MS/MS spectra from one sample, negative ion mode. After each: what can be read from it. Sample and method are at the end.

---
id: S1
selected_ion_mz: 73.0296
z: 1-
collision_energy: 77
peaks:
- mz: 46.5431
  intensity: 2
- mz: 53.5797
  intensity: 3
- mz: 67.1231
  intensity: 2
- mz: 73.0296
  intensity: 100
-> Ion formula C3H5O2-; adduct and structure open. This scan alone may not settle the call. Eluted at 1189 s.

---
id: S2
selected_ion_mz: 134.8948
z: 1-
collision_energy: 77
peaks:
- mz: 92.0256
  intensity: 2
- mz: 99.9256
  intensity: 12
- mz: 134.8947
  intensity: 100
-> Reads as inorganic or metal-containing ion. This scan alone may not settle the call. The spectrum may be mixed. Eluted at 1189 s.

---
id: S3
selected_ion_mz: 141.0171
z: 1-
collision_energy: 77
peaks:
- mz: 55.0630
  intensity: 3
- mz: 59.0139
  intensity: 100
  label: "C2H3O2-"
- mz: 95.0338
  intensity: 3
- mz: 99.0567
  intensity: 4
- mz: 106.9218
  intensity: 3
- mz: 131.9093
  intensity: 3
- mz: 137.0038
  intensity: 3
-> Tentative composition C4H6NaO4-. Another ion of the same compound would help confirm this. Eluted at 1186 s.

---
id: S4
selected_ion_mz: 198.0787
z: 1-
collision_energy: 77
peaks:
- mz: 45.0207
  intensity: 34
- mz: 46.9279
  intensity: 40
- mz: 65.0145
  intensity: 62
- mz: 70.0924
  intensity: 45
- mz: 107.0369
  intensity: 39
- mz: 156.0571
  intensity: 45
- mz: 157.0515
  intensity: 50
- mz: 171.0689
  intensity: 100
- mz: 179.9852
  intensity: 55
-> Ion formula C10H8N5-; adduct and structure open. This scan alone may not settle the call. Eluted at 1184 s.

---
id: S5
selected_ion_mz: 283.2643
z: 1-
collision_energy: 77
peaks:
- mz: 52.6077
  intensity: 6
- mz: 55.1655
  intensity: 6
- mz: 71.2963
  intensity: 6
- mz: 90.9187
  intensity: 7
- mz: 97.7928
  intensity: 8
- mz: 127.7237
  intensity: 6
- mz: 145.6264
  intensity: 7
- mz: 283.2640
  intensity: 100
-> Ion formula C18H35O2-; adduct and structure open. This scan alone may not settle the call. Eluted at 1186 s.

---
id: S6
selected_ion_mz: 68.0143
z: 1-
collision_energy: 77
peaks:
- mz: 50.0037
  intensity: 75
  label: "C3N-"
- mz: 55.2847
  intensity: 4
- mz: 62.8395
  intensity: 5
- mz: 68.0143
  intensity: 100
  label: "C3H2NO- (precursor)"
-> Likely formula C3H3NO ([M-H]-, ion C3H2NO-). This scan alone may not settle the call. Eluted at 1185 s.
Candidates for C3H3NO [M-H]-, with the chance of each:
  2-aminocycloprop-2-en-1-one, Nc1cc1=O 0.04
  Propiolamide, C#CC(N)=O 0.04
  Acetyl cyanide, CC(=O)C#N 0.03
  something else 0.89

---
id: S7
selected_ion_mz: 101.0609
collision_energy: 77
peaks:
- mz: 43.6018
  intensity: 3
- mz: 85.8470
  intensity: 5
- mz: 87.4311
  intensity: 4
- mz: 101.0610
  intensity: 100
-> Tentative composition C5H9O2-. This scan alone may not settle the call. Eluted at 1186 s.

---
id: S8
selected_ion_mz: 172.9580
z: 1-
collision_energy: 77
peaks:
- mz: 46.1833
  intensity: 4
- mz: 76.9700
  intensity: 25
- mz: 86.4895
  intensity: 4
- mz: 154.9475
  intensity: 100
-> Reads as inorganic or metal-containing ion. This scan alone may not settle the call. Eluted at 1186 s.

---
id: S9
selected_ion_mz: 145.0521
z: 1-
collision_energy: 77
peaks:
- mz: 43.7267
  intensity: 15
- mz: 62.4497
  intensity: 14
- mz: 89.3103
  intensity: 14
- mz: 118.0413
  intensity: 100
  label: "C6H4N3-"
- mz: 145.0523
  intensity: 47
  label: "C7H5N4- (precursor)"
-> Likely formula C7H6N4 ([M-H]-, ion C7H5N4-). This scan alone may not settle the call. Eluted at 1184 s.
Candidates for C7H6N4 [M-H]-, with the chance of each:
  3-(1H-imidazol-2-yl)pyrrol-2-imine, N=C1N=CC=C1c1ncc[nH]1 0.25
  2-(1H-pyrazol-5-yl)pyrazine, c1cnc(-c2ccn[nH]2)cn1 0.07
  something else 0.68

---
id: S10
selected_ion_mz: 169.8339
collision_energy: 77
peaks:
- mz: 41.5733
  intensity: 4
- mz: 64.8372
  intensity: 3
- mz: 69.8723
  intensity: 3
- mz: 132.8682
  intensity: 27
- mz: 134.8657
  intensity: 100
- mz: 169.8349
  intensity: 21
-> Reads as inorganic or metal-containing ion. This scan alone may not settle the call. Eluted at 1185 s.

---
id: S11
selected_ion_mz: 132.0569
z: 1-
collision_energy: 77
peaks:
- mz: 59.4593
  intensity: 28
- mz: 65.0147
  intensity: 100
  label: "C3HN2-"
- mz: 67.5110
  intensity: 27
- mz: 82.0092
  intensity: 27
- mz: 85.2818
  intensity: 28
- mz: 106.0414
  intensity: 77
  label: "C5H4N3-"
-> Likely formula C7H7N3 ([M-H]-, ion C7H6N3-). Eluted at 1186 s.

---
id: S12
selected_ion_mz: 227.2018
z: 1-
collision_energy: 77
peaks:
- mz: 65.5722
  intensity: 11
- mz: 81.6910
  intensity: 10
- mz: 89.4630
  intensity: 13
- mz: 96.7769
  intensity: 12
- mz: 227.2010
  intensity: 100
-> Ion formula C14H27O2-; adduct and structure open. This scan alone may not settle the call. Eluted at 1187 s.

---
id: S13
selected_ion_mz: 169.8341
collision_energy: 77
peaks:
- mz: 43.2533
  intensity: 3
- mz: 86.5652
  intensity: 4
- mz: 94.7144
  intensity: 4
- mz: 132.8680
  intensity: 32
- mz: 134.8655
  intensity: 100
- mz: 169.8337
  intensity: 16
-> Reads as inorganic or metal-containing ion. This scan alone may not settle the call. Eluted at 1189 s.

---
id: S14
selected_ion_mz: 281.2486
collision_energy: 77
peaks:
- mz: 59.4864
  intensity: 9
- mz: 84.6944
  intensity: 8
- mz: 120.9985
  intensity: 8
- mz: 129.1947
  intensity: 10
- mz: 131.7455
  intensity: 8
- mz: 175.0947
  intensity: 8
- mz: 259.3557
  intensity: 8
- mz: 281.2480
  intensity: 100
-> Ion formula C18H33O2-; adduct and structure open. This scan alone may not settle the call. Eluted at 1187 s.

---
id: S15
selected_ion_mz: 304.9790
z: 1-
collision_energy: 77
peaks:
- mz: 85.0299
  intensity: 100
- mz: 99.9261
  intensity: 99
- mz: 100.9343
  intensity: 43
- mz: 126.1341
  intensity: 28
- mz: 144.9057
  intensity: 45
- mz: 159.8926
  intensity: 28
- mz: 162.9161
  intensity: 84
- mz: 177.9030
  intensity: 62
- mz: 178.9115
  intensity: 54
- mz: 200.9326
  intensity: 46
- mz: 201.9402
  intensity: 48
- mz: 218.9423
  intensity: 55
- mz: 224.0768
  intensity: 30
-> Reads as inorganic or metal-containing ion. Eluted at 1187 s.

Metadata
Source: Escherichia coli
Instrument: Thermo Orbitrap Exploris 240
Material: bacterial cell pellet
Dose: 4x MIC
Strain: clinical isolate
Time: 2 h
Sample: sample source: E coli bacteria medium supernatant; treatment: 4MIC CZA - 0MIC TGC
Data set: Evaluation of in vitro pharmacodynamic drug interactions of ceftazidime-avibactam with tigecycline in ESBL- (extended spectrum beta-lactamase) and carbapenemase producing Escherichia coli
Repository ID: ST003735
